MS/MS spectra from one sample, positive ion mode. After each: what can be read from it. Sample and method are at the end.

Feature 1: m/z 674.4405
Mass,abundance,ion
86.095,0.05,
184.074,1.00,C5H15NO4P+
185.077,0.07,
672.415,0.04,
674.440,0.24,C35H65NO9P+ (precursor)
Annotation: Best ion formula, uncertain: C35H65NO9P+. Eluted at 531 s.

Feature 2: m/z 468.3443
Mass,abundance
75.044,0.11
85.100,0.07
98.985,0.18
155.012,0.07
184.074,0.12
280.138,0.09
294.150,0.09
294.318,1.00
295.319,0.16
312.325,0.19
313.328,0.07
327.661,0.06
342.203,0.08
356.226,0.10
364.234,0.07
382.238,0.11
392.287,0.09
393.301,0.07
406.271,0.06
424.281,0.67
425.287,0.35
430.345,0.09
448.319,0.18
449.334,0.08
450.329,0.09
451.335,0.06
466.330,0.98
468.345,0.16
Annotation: Composition C23H51NO6P+; not identified further. This scan alone may not settle the call. Eluted at 532 s.

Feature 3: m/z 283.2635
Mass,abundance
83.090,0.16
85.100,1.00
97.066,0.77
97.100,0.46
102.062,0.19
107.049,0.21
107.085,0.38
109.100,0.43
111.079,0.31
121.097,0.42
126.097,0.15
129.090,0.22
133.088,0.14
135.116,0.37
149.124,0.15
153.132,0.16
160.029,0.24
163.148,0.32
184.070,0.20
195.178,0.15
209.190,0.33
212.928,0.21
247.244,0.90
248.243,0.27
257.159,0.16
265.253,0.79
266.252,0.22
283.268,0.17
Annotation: Composition C18H35O2+; not identified further. Eluted at 532 s.

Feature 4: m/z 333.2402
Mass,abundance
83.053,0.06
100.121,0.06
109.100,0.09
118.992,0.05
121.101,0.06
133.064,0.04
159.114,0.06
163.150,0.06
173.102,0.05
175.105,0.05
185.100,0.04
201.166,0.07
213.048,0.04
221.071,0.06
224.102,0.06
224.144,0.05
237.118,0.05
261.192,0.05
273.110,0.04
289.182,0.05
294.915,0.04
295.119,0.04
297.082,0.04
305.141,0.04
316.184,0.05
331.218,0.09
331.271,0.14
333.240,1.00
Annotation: Small ions: 133.064 C9H9O+, 121.101 C9H13+. Eluted at 535 s.

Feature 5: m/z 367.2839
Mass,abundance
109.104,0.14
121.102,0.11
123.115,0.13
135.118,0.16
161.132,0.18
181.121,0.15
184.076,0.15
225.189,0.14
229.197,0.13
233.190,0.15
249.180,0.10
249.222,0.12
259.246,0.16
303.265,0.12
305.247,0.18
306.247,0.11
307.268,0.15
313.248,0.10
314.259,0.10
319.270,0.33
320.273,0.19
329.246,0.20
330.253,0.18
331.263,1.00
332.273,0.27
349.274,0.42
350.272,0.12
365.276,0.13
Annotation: Best ion formula, uncertain: C22H39O4+. Eluted at 537 s.

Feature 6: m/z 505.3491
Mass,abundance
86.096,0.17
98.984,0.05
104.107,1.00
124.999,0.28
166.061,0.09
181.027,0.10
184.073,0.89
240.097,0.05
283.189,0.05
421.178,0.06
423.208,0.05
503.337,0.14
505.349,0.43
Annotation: Small ions: 104.107 C5H14NO+, 86.096 C5H12N+. Eluted at 538 s.

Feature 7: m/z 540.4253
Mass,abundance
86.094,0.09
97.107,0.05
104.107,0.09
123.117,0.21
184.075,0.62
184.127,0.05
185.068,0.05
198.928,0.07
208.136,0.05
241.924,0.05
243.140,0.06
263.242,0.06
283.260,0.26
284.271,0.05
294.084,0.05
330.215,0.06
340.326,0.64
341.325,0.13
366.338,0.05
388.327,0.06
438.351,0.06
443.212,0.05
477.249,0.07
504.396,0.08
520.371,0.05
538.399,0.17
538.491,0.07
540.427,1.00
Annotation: Small ions: 123.117 C9H15+, 104.107 C5H14NO+. Eluted at 539 s.

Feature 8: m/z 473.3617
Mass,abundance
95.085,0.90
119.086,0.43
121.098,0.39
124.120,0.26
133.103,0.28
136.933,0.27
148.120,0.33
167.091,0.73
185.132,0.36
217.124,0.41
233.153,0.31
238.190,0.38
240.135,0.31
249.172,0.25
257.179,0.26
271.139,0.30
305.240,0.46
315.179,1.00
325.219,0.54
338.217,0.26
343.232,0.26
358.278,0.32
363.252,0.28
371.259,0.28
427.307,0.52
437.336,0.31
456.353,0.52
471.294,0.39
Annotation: Small ions: 119.086 C9H11+, 95.085 C7H11+. Eluted at 539 s.

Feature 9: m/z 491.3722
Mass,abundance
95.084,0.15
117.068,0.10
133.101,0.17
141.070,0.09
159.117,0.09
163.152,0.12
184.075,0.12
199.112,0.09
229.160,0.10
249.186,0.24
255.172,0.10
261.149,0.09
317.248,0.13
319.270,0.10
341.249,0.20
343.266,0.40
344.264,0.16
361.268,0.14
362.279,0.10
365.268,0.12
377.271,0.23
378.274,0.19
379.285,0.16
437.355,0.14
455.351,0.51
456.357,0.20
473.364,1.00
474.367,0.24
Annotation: Composition C30H51O5+; not identified further. This scan alone may not settle the call. Eluted at 539 s.

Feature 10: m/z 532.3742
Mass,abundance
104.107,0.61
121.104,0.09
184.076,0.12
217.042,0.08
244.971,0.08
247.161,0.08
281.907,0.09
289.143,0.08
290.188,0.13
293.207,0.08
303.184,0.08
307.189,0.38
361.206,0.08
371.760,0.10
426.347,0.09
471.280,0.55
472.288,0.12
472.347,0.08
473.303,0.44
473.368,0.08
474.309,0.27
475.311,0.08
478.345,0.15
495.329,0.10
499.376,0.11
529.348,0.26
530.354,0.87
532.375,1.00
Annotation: Composition C26H56NNaO6P+; not identified further. This scan alone may not settle the call. Eluted at 539 s.

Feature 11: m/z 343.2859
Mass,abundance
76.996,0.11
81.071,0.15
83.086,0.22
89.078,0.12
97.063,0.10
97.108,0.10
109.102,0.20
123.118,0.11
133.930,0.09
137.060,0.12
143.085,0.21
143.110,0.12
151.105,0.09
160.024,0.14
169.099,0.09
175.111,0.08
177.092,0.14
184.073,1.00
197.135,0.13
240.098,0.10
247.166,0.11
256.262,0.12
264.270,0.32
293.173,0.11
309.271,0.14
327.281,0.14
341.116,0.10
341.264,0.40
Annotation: Small ions: 137.060 C8H9O2+, 83.086 C6H11+. Eluted at 540 s.

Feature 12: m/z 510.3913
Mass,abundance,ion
86.096,0.07,C5H12N+
104.107,0.62,C5H14NO+
105.111,0.04,
125.000,0.14,C2H6O4P+
181.027,0.06,C5H10O5P+
184.073,0.31,C5H15NO4P+
240.098,0.04,
508.377,1.00,
510.392,0.96,C26H57NO6P+ (precursor)
Annotation: Composition C26H57NO6P+; not identified further. Eluted at 540 s.

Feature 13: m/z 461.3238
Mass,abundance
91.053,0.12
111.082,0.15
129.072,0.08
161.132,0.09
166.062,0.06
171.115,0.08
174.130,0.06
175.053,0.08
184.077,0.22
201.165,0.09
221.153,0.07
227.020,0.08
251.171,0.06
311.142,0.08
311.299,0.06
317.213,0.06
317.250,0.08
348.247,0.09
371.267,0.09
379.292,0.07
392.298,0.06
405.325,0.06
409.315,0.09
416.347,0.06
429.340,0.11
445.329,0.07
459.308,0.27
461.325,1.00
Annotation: Small ions: 161.132 C12H17+. Eluted at 542 s.

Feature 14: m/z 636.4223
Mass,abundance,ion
86.097,0.06,C5H12N+
124.999,0.06,
184.073,1.00,C5H15NO4P+
634.441,0.07,
636.426,0.34,C32H63NO9P+ (precursor)
Annotation: C32H63NO9P+; most likely C32H62NO9P as [M+H]+. No structure assigned. Eluted at 542 s.

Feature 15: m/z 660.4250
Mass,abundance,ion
125.000,0.06,C2H6O4P+
184.073,1.00,C5H15NO4P+
185.077,0.09,
660.421,0.32,C34H63NO9P+ (precursor)
Annotation: Best ion formula, uncertain: C34H63NO9P+. This scan alone may not settle the call. Eluted at 544 s.

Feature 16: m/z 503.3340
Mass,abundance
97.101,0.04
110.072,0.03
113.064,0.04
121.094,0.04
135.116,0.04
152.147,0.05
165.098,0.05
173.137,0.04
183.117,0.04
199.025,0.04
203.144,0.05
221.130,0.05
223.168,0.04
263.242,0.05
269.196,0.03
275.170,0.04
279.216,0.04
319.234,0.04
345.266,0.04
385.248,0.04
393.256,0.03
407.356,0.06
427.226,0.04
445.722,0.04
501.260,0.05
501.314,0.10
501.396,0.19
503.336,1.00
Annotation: Best ion formula, uncertain: C28H48NaO6+. This scan alone may not settle the call. Eluted at 546 s.

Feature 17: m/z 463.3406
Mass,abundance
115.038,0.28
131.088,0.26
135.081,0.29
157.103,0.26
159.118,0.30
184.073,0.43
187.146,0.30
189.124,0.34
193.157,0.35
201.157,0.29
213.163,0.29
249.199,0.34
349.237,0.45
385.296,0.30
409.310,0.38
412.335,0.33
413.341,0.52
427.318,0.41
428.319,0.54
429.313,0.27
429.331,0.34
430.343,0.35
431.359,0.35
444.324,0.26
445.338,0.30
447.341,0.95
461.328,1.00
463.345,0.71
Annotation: Mass differences fit 2 H2O to 427.318, 3 H2O to 409.310. Eluted at 547 s.

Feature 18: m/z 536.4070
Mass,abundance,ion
75.038,0.05,
104.107,0.83,C5H14NO+
105.112,0.11,
109.102,0.05,C8H13+
117.066,0.05,
124.998,0.09,
161.133,0.06,C12H17+
166.066,0.07,
179.146,0.05,
184.073,0.62,C5H15NO4P+
185.080,0.10,
196.142,0.05,
223.177,0.05,
240.096,0.05,
263.239,0.05,
292.177,0.05,
307.172,0.05,
333.211,0.07,
337.203,0.07,
338.223,0.06,
341.245,0.06,C16H38O5P+
342.192,0.06,
371.189,0.06,
381.276,0.09,C19H42O5P+
409.192,0.06,
515.264,0.07,
534.357,0.06,
536.407,1.00,C28H59NO6P+ (precursor)
Annotation: Best ion formula, uncertain: C28H59NO6P+. Eluted at 548 s.

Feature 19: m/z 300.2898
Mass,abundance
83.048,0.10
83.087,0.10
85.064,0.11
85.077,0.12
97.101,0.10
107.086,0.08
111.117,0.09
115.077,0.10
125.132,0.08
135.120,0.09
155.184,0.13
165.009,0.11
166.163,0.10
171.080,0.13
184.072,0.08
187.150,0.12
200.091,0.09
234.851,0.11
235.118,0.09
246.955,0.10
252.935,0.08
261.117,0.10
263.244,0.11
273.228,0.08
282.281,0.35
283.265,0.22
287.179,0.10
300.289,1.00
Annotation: Composition C18H38NO2+; not identified further. Eluted at 552 s.

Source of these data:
Organism: Homo sapiens
Instrument: maXis 4G
Preparation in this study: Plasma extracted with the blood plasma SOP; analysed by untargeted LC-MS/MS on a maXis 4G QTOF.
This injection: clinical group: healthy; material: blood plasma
Data set: Nobel twin study blood plasma
Tags: blood, serum, twins, NAFLD, Cirrhosis
Accession: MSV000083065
